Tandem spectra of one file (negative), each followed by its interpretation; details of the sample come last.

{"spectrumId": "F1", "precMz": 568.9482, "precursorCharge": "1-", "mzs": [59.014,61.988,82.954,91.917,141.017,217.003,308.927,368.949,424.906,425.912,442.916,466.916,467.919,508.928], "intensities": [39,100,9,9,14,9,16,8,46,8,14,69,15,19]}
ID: Likely inorganic or metal-containing ion. Estimated probability 0.80. Eluted at 13.5 min. CE 30.

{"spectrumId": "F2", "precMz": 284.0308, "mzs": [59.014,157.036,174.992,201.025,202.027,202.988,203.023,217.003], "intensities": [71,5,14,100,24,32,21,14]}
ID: Candidate ion formulas, none certain: C4H16NO9P2- (score 0.08, explains 58%). Low-mass fragments fit 59.014 C2H3O2-. The spectrum may be mixed. Eluted at 13.5 min. CE 30.

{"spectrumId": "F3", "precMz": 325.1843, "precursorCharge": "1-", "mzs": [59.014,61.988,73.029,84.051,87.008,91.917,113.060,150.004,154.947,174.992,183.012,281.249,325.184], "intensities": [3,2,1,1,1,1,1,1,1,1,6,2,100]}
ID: Best ion formula, uncertain: C18H29O3S-. Class: Benzene and substituted derivatives. Estimated probability 0.72. Eluted at 13.7 min. CE 30.
Assigned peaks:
m/z 325.184 C18H29O3S- precursor
m/z 183.012 C8H7O3S- (C10H22 lost)
m/z 113.060 C6H9O2-
m/z 87.008 C3H3O3-
m/z 73.029 C3H5O2-
m/z 59.014 C2H3O2-

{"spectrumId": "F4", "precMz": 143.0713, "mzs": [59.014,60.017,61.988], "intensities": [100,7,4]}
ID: Likely formula C7H12O3 ([M-H]-, ion C7H11O3-). Estimated probability 0.89. The spectrum may be mixed. Eluted at 13.7 min. CE 30.
Assigned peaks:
m/z 59.014 C2H3O2- (C5H8O lost)

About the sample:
Sample origin: Homo sapiens
Instrument: Thermo Q Exactive Orbitrap
Study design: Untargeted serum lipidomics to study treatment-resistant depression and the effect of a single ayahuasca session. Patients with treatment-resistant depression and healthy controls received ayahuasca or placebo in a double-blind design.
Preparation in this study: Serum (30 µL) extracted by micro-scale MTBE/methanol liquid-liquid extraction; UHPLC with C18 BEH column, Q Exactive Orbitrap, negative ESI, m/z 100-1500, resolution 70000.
Clinical group: healthy control
Material: blood serum
Treatment: ayahuasca
Run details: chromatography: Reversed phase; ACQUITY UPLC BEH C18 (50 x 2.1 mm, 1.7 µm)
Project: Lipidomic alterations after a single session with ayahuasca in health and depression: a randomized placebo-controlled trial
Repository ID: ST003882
